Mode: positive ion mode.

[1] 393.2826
376.256: 1000 "C21H34N3O3+ (NH3 lost)" / 377.261: 372 / 133.086: 239 / 89.060: 203 / 119.086: 199 "C9H11+" / 393.283: 176 "C21H37N4O3+ precursor" / 57.071: 161 "C4H9+" / 377.309: 109 / 296.058: 82 / 221.135: 80 / 378.271: 67 / 111.040: 65 / 99.090: 65 "C5H11N2+" / 73.067: 59 / 266.176: 56 / 91.073: 54 / 116.073: 53 / 157.161: 53 / 96.087: 52 / 375.250: 51 / 283.172: 50 / 301.250: 41 "C16H33N2O3+ (C5H4N2 lost)"
Assignment: [M+NH4]+ of C21H33N3O3; best candidate, uncertain: CC(C)(C)C(=O)Nc1cc(NC(=O)C(C)(C)C)cc(NC(=O)C(C)(C)C)c1. Class: Benzene and substituted derivatives. A better scan would help confirm this. Confidence 0.59. tR 2.1 min.
Ranked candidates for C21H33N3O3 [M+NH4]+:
0.59 CC(C)(C)C(=O)Nc1cc(NC(=O)C(C)(C)C)cc(NC(=O)C(C)(C)C)c1
0.04 N-[3,5-bis(2-methylbutanoylamino)phenyl]-2-methylbutanamide, CCC(C)C(=O)Nc1cc(NC(=O)C(C)CC)cc(NC(=O)C(C)CC)c1
0.37 none of these

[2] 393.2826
57.069: 1000 "C4H9+" / 119.086: 955 "C9H11+" / 57.034: 323 "C3H5O+" / 209.128: 319 "C11H17N2O2+ (C10H20N2O lost)" / 85.065: 299 "C5H9O+" / 69.071: 253 "C5H9+" / 293.185: 241 "C16H25N2O3+ (C5H12N2 lost)" / 302.179: 238 / 97.062: 237 / 376.260: 212 "C21H34N3O3+ (NH3 lost)" / 81.070: 203 "C6H9+" / 139.035: 164 / 58.073: 160 / 163.113: 146 / 111.041: 143 / 127.107: 138 / 74.023: 132 "C2H4NO2+" / 100.078: 130 / 252.941: 126 / 208.139: 125 / 69.031: 118 / 101.064: 117
Assignment: [M+NH4]+ of C21H33N3O3; best candidate, uncertain: CC(C)(C)C(=O)Nc1cc(NC(=O)C(C)(C)C)cc(NC(=O)C(C)(C)C)c1. Class: Benzene and substituted derivatives. A better scan would help confirm this. Confidence 0.59. tR 2.1 min.
Ranked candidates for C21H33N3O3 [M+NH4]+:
0.59 CC(C)(C)C(=O)Nc1cc(NC(=O)C(C)(C)C)cc(NC(=O)C(C)(C)C)c1
0.04 N-[3,5-bis(2-methylbutanoylamino)phenyl]-2-methylbutanamide, CCC(C)C(=O)Nc1cc(NC(=O)C(C)CC)cc(NC(=O)C(C)CC)c1
0.37 none of these

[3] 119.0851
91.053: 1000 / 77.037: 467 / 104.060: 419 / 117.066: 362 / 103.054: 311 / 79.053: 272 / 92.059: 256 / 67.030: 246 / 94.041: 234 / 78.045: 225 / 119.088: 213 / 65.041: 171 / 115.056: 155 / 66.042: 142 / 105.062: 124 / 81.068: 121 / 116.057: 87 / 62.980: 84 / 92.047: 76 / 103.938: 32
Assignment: Composition C9H11+; not identified further. A better scan would help confirm this. Some main peaks are unassigned, so the spectrum may be mixed. tR 2.2 min.

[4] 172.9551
108.984: 1000 / 74.015: 940 / 110.981: 314 / 75.022: 127 / 109.987: 88 / 144.961: 65 "C6H3Cl2+ (CO lost)" / 76.025: 50 / 58.065: 32 / 146.957: 30 / 111.988: 11
Assignment: Ion formula probably C7H3Cl2O+. Confidence 0.60. tR 2.2 min.
Ranked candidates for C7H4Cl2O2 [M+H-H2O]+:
0.45 2,6-dichlorobenzoic acid, O=C(O)c1c(Cl)cccc1Cl
0.55 none of these

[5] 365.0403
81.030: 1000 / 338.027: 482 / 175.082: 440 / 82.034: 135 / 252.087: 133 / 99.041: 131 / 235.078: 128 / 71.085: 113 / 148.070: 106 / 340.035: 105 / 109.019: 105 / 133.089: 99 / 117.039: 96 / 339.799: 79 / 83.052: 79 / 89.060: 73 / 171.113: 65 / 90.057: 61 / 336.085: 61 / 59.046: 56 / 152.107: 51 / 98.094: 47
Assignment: Mass differences fit HCN to 338.027. Small ions: 89.060 C4H9O2+, 71.085 C5H11+. Candidate ion formulas, none certain: C10H15N4O7P2+ (score 0.16, explains 78%). tR 2.2 min.

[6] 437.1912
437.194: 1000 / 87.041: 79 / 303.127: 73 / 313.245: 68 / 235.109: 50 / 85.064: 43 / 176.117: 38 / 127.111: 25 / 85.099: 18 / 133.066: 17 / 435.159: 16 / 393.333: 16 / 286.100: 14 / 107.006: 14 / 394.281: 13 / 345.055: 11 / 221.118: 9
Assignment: Ion formula probably C24H30NaO6+. Another ion of the same compound would help confirm this. tR 2.2 min.

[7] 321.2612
57.069: 1000 "C4H9+" / 71.086: 668 "C5H11+" / 89.065: 220 / 167.013: 153 / 150.087: 130 / 85.100: 127 "C6H13+" / 55.052: 121 / 202.144: 33
Assignment: Likely formula C17H36O5 ([M+H]+, ion C17H37O5+). Class: Organooxygen compounds. A better scan would help confirm this. Confidence 0.90. tR 2.3 min.
Ranked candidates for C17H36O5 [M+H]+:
0.33 2-[2-[2-(2-nonoxyethoxy)ethoxy]ethoxy]ethanol, CCCCCCCCCOCCOCCOCCOCCO
0.03 2-[2-[2-[2-(3-methyloctoxy)ethoxy]ethoxy]ethoxy]ethanol, CCCCCC(C)CCOCCOCCOCCOCCO
0.64 none of these

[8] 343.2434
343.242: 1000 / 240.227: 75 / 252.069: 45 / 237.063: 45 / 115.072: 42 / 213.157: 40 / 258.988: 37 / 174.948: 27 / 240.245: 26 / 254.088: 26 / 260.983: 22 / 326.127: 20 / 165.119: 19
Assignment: Composition C17H36NaO5+; not identified further. Another ion of the same compound would help confirm this. tR 2.3 min.

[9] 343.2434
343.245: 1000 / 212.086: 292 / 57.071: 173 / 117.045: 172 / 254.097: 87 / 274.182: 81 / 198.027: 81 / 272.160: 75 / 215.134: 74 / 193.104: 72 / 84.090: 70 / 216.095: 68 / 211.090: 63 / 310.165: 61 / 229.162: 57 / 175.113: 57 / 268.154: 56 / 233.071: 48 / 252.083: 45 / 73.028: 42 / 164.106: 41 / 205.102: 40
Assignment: Composition C17H36NaO5+; not identified further. Another ion of the same compound would help confirm this. tR 2.3 min.

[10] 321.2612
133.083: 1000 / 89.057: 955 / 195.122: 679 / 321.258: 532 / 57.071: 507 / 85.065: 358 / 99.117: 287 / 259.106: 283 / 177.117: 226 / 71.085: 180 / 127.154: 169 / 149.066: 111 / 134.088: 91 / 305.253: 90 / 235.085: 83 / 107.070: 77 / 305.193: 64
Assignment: Small ions: 99.117 C7H15+, 71.085 C5H11+, 57.071 C4H9+. tR 2.3 min.

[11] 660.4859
89.059: 1000 "C4H9O2+" / 133.085: 708 "C6H13O3+" / 660.485: 611 "C32H70NO12+ precursor" / 229.213: 449 "C14H29O2+" / 177.113: 384 "C8H17O4+" / 643.461: 307 "C32H67O12+ (NH3 lost)" / 221.135: 252 / 85.100: 207 "C6H13+" / 644.460: 146 "C31H66NO12+ (CH4 lost)" / 265.161: 145 / 99.116: 139 "C7H15+" / 131.070: 113 "C6H11O3+" / 57.069: 92 "C4H9+" / 141.162: 84 "C10H21+" / 273.233: 84 / 73.067: 83 / 175.091: 81 / 73.026: 79 / 69.071: 78 "C5H9+" / 524.919: 67 / 220.123: 60 / 645.471: 58
Assignment: [M+NH4]+ of C32H66O12; a weak lead is CCCCCCCCCCOCCOCCOCCOCCOCCOCCOCCOCCOCCOCCOCCO or something close to it. Class: Organooxygen compounds. Confidence 0.51. tR 2.3 min.
Ranked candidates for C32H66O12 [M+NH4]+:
0.44 CCCCCCCCCCOCCOCCOCCOCCOCCOCCOCCOCCOCCOCCOCCO
0.56 none of these

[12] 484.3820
89.060: 1000 "C4H9O2+" / 71.086: 638 "C5H11+" / 57.070: 277 "C4H9+" / 55.054: 198 "C4H7+" / 85.103: 184 "C6H13+" / 133.083: 111 / 465.227: 82 / 86.104: 65 / 73.062: 56 / 99.120: 54 / 97.098: 28 / 84.086: 27 / 90.066: 25 / 72.089: 25 / 117.088: 11
Assignment: [M+NH4]+ of C24H50O8; a weak lead is CCCCCCCCCCOCCOCCOCCOCCOCCOCCOCCO or something close to it. Class: Organooxygen compounds. Confidence 0.67. tR 2.4 min.
Ranked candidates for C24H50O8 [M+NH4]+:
0.67 CCCCCCCCCCOCCOCCOCCOCCOCCOCCOCCO
0.33 none of these

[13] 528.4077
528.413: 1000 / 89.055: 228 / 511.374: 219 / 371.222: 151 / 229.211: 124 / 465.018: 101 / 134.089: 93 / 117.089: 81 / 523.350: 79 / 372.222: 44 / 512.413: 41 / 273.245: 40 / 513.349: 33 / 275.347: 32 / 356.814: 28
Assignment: Composition C26H58NO9+; not identified further. A better scan would help confirm this. tR 2.4 min.

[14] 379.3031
89.059: 1000 "C4H9O2+" / 133.085: 425 "C6H13O3+" / 57.070: 335 "C4H9+" / 85.101: 263 "C6H13+" / 71.084: 153 "C5H11+" / 90.060: 97 / 73.067: 40 / 185.189: 35 / 151.098: 31 / 86.103: 28 / 99.116: 23 / 177.116: 22 / 89.886: 22 / 239.154: 21 / 195.129: 21 / 87.043: 17 / 108.073: 14
Assignment: [M+H]+ of C20H42O6; a weak lead is 2-[2-[2-[2-(2-decoxyethoxy)ethoxy]ethoxy]ethoxy]ethanol, CCCCCCCCCCOCCOCCOCCOCCOCCO or something close to it. Class: Organooxygen compounds. Confidence 0.62. tR 2.4 min.
Ranked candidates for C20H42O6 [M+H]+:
0.62 2-[2-[2-[2-(2-decoxyethoxy)ethoxy]ethoxy]ethoxy]ethanol, CCCCCCCCCCOCCOCCOCCOCCOCCO
0.03 CCCCCCC(C)CCOCCOCCOCCOCCOCCO
0.35 none of these

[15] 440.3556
423.329: 1000 "C22H47O7+ (NH3 lost)" / 440.354: 354 "C22H50NO7+ precursor" / 133.082: 218 / 424.327: 213 "C21H46NO7+ (CH4 lost)" / 90.061: 202 / 97.099: 199 "C7H13+" / 85.096: 152 / 299.258: 152 / 425.347: 121 / 283.189: 116 / 229.220: 106 / 381.158: 104 / 119.082: 78 / 426.338: 49 / 89.058: 39
Assignment: Composition C22H50NO7+; not identified further. Class: Organooxygen compounds. A better scan would help confirm this. Confidence 0.98. tR 2.4 min.

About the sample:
Species: Antarctic bacteria
Acquired on: Agilent QTOF
Preparation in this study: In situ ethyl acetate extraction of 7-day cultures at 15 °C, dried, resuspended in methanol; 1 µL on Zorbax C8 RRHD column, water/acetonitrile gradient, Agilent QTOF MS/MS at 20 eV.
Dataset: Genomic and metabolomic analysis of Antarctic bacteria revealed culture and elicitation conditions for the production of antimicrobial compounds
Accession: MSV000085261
